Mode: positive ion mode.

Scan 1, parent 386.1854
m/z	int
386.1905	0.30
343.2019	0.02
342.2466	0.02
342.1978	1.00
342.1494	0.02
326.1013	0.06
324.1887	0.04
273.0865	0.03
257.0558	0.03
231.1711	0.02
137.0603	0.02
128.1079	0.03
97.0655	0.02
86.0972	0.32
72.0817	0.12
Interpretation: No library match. Formula candidates: C24H24N3O2+ (62% of fragment height). Precursor loses CO2 to 342.1978. Small ions: 86.0972 C5H12N+, 72.0817 C4H10N+. Commonly read as 86.0972 (leucine or isoleucine immonium), though other structures fit. RT = 622 s

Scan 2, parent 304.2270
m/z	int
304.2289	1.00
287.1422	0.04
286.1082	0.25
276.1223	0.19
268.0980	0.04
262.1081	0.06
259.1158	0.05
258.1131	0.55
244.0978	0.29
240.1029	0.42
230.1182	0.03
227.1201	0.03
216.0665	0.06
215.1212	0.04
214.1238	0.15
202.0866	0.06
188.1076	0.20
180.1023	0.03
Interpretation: Probably not a sample metabolite as such: calcium adduct ion, CaC13H34N3O2+. Estimated probability 0.57. RT = 622 s

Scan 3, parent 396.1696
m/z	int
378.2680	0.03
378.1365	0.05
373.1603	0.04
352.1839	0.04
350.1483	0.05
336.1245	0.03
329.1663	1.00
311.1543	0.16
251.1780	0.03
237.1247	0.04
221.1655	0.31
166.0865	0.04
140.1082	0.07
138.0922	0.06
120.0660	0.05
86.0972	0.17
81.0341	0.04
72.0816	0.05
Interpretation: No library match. Formula: undetermined. Small ions: 140.1082 C8H14NO+, 138.0922 C8H12NO+, 120.0660 C4H10NO3+, 86.0972 C5H12N+, 72.0816 C4H10N+. Commonly read as 86.0972 (leucine or isoleucine immonium), though other structures fit. RT = 623 s

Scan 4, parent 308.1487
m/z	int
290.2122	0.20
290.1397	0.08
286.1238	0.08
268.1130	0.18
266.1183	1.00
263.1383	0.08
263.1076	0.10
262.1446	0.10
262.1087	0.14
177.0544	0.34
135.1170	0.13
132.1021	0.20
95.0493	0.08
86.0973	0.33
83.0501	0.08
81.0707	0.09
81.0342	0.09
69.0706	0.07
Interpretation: C16H22NO5+; most likely C16H21NO5 as [M+H]+. No structure assigned. RT = 623 s

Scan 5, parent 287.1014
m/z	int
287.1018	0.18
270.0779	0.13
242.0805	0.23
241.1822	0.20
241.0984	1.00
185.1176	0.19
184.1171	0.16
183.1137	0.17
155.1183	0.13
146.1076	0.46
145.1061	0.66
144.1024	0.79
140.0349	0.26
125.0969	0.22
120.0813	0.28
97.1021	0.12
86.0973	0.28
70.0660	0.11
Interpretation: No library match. Formula: undetermined. Precursor loses CH3NO to 242.0805, CH2O2 to 241.0984. Small ions: 144.1024 C7H14NO2+, 140.0349 C6H6NO3+, 125.0969 C8H13O+, 120.0813 C8H10N+, 97.1021 C7H13+, 86.0973 C5H12N+, 70.0660 C4H8N+. Commonly read as 120.0813 (phenylalanine immonium), 86.0973 (leucine or isoleucine immonium), though other structures fit. RT = 623 s

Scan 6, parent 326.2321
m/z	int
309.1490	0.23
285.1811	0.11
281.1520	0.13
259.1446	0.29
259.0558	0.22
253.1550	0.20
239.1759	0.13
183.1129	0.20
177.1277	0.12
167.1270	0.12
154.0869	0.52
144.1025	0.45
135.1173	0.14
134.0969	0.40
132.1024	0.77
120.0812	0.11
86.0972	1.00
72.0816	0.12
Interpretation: C18H32NO4+; most likely C18H31NO4 as [M+H]+. No structure assigned. Likely class: Carboxylic acids and derivatives. Estimated probability 0.86. RT = 621 s.
Fragment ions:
- 72.0816 = C4H10N+
- 86.0972 = C5H12N+
- 120.0812 = C8H10N+
- 132.1024 = C6H14NO2+
- 134.0969 = C9H12N+
- 135.1173 = C10H15+
- 144.1025 = C7H14NO2+
- 154.0869 = C8H12NO2+
- 177.1277 = C12H17O+

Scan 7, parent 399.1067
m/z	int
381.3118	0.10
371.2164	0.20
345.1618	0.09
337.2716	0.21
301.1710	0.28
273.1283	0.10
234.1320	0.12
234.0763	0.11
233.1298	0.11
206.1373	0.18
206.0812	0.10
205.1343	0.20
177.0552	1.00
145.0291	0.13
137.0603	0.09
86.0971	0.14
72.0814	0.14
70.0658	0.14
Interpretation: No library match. Formula: undetermined. Small ions: 86.0971 C5H12N+, 72.0814 C4H10N+, 70.0658 C4H8N+. RT = 622 s

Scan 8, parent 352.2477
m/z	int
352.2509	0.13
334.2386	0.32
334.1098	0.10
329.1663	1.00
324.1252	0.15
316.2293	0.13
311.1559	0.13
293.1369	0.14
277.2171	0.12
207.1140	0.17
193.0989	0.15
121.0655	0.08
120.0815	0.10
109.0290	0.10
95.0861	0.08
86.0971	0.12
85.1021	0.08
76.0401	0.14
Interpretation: Tentative composition C20H34NO4+. Much of the strong signal is not assigned to this ion. RT = 622 s

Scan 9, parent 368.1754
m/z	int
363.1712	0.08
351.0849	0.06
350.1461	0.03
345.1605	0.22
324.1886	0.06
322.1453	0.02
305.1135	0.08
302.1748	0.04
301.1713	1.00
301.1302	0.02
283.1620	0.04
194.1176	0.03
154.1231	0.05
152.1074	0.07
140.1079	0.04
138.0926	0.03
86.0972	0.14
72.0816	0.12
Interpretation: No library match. Formula: undetermined. Small ions: 154.1231 C9H16NO+, 152.1074 C9H14NO+, 86.0972 C5H12N+, 72.0816 C4H10N+. RT = 622 s

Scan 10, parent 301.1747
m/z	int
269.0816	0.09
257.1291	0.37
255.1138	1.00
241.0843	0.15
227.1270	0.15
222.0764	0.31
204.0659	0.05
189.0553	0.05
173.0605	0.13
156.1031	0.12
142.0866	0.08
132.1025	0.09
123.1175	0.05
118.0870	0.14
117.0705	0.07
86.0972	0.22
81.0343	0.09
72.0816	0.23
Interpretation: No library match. Formula: undetermined. Small ions: 142.0866 C7H12NO2+, 132.1025 C6H14NO2+, 123.1175 C9H15+, 118.0870 C5H12NO2+, 117.0705 C9H9+, 86.0972 C5H12N+, 81.0343 C5H5O+, 72.0816 C4H10N+. Commonly read as 86.0972 (leucine or isoleucine immonium), though other structures fit. RT = 621 s

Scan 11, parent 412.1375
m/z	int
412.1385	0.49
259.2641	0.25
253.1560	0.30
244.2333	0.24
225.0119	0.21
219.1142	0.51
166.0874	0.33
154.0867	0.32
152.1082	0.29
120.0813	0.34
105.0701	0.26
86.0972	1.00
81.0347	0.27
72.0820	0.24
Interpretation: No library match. Formula: undetermined. Small ions: 166.0874 C9H12NO2+, 154.0867 C8H12NO2+, 152.1082 C9H14NO+, 120.0813 C8H10N+, 105.0701 C8H9+, 86.0972 C5H12N+. Commonly read as 120.0813 (phenylalanine immonium), 86.0972 (leucine or isoleucine immonium), though other structures fit. RT = 622 s

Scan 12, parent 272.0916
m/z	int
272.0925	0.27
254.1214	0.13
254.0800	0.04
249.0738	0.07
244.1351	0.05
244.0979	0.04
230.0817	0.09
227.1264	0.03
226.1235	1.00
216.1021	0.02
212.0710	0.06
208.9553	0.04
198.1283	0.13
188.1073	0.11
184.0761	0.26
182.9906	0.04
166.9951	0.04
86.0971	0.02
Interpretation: Tentative composition C15H14NO4+. Much of the strong signal is not assigned to this ion. RT = 621 s

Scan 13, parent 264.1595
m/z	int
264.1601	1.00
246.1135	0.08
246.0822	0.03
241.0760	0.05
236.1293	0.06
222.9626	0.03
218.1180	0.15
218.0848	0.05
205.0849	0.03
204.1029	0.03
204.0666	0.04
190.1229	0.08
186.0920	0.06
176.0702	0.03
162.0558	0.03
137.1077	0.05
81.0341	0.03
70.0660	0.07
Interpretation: C15H22NO3+; most likely C15H21NO3 as [M+H]+. No structure assigned. Estimated probability 0.76. RT = 622 s.
Fragment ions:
- 70.0660 = C4H8N+
- 81.0341 = C5H5O+
- 162.0558 = C9H8NO2+
- 186.0920 = C12H12NO+
- 190.1229 = C12H16NO+
- 204.1029 = C12H14NO2+
- 218.1180 = C13H16NO2+
- 236.1293 = C13H18NO3+
- 264.1601 = C15H22NO3+ (precursor)

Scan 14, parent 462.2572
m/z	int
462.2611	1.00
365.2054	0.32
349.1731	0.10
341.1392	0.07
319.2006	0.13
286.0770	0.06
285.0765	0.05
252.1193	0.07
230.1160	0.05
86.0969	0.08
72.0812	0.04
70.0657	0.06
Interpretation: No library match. Formula: undetermined. Small ions: 86.0969 C5H12N+, 72.0812 C4H10N+, 70.0657 C4H8N+. Commonly read as 86.0969 (leucine or isoleucine immonium), 70.0657 (proline immonium), though other structures fit. RT = 621 s

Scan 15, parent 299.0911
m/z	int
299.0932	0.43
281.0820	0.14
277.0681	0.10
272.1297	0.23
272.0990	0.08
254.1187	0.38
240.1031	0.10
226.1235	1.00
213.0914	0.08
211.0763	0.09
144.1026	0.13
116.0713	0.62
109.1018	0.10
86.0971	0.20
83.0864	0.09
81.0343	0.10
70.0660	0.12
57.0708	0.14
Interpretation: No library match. Formula: undetermined. Precursor loses H2O to 281.0820. Small ions: 144.1026 C7H14NO2+, 116.0713 C5H10NO2+, 109.1018 C8H13+, 86.0971 C5H12N+, 83.0864 C6H11+, 81.0343 C5H5O+, 70.0660 C4H8N+. Commonly read as 86.0971 (leucine or isoleucine immonium), though other structures fit. RT = 621 s

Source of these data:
Source given for the study: cereal vinegar sediment (food)
Instrument: Q Exactive HF-X
Method: positive mode, HSS T3, Q Exactive HF-X
Extract: 80% methanol
Material: cereal vinegar sediment
Dataset: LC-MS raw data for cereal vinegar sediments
Tags: cereal vinegar sediment, LC-MS
Repository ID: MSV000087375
